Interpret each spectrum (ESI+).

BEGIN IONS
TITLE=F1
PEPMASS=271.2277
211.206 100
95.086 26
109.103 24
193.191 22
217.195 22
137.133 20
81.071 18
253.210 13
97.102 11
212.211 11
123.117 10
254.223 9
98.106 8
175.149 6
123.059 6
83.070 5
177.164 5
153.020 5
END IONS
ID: Ion formula probably C16H31O3+. Another ion of the same compound would help confirm this. Elutes at 304 s.
Assigned peaks: 217.195 C16H25+ loss of 3 H2O; 211.206 C14H27O+ loss of C2H4O2; 177.164 C13H21+ loss of C3H10O3; 175.149 C13H19+ loss of C3H12O3; 137.133 C10H17+ loss of C6H14O3; 123.117 C9H15+ loss of C7H16O3; 95.086 C7H11+ loss of C9H20O3

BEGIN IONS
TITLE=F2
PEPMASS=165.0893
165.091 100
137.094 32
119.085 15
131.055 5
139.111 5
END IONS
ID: Likely formula C10H12O2 ([M+H]+, ion C10H13O2+). Elutes at 485 s.

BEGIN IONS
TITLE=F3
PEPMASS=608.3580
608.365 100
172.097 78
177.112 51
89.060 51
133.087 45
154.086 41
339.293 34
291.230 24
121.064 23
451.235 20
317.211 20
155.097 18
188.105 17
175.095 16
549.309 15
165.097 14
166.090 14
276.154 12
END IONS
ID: By mass alone: 172.097 C8H14NO3+, 154.086 C8H12NO2+, 133.087 C6H13O3+, 89.060 C4H9O2+. Commonly read as 133.087 (polyethylene glycol unit), 89.060 (polyethylene glycol unit), though other structures fit. Formula: undetermined. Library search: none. Elutes at 365 s.

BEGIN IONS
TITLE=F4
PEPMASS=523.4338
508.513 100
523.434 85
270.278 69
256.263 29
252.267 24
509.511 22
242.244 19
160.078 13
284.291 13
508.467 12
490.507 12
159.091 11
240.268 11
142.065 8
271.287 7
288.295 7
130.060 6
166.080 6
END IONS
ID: By mass alone: 142.065 C10H8N+. Formula: undetermined. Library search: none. Elutes at 584 s.

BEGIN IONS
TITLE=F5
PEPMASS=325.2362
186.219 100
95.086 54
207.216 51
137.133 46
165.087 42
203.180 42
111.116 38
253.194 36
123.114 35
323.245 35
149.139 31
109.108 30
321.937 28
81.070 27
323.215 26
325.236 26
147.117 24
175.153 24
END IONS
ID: By mass alone: 147.117 C11H15+, 95.086 C7H11+, 81.070 C6H9+. Formula: undetermined. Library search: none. Elutes at 423 s.

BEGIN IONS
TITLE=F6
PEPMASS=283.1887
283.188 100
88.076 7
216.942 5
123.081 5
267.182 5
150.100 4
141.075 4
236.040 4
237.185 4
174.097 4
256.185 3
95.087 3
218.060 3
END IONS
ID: Composition C14H28NaO4+; not identified further. Another ion of the same compound would help confirm this. Elutes at 278 s.

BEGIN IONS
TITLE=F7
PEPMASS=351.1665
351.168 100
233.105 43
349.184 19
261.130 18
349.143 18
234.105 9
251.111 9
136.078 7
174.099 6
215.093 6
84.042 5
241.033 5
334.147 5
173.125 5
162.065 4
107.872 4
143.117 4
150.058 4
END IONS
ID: Ion formula probably C16H23N4O5+. Elutes at 135 s.

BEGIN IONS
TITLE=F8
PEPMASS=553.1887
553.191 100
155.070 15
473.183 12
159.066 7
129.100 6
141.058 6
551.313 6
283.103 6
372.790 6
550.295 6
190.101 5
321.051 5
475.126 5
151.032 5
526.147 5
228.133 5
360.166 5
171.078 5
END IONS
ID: By mass alone: 159.066 C8H7N4+, 155.070 C8H11O3+. Formula: undetermined. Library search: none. Elutes at 143 s.

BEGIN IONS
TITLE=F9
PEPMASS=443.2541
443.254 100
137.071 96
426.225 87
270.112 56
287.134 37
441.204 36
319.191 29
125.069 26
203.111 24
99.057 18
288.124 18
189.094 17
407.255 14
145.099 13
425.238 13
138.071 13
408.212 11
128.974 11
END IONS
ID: Ion formula probably C25H35N2O5+. Elutes at 276 s.

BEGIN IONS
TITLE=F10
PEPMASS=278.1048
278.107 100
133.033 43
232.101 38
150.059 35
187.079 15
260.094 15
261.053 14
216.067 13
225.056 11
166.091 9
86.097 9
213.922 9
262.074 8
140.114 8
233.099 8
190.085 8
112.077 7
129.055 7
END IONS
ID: Mass differences fit H2O to 260.094. By mass alone: 129.055 C6H9O3+. Formula: undetermined. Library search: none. Elutes at 34 s.

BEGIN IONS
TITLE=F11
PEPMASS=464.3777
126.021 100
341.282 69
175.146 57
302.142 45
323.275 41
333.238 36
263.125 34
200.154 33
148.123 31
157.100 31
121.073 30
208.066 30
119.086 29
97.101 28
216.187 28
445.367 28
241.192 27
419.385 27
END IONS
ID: By mass alone: 119.086 C9H11+, 97.101 C7H13+. Formula: undetermined. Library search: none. Elutes at 498 s.

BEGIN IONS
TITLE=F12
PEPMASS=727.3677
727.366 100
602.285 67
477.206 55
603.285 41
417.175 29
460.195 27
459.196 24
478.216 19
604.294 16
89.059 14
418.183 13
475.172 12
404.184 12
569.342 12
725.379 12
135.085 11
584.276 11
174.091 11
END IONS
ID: By mass alone: 89.059 C4H9O2+. Commonly read as 89.059 (polyethylene glycol unit), though other structures fit. Formula: undetermined. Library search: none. Elutes at 269 s.

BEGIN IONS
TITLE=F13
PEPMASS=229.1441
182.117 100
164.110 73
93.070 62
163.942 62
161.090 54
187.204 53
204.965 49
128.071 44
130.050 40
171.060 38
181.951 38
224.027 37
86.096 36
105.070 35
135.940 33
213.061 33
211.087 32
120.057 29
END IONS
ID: By mass alone: 93.070 C7H9+, 86.096 C5H12N+. Commonly read as 86.096 (leucine or isoleucine immonium), though other structures fit. Formula: undetermined. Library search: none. Elutes at 66 s.

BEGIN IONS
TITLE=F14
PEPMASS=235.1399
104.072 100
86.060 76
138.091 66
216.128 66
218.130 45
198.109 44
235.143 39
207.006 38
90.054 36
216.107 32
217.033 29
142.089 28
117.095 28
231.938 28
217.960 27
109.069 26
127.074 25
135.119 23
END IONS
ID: By mass alone: 86.060 C4H8NO+. Formula: undetermined. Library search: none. Elutes at 110 s.

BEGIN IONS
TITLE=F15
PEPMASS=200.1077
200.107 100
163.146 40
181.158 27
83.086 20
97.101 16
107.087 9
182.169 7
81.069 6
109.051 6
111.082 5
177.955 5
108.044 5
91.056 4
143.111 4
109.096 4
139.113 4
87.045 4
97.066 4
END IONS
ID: By mass alone: 81.069 C6H9+. Formula: undetermined. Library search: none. Elutes at 273 s.

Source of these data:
Sample origin: Homo sapiens
MS platform: maXis
Study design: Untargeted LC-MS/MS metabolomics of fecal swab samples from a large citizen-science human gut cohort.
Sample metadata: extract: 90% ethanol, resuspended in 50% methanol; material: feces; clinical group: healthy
Project: AmericanGut3K dataset
Keywords: Fecal
MassIVE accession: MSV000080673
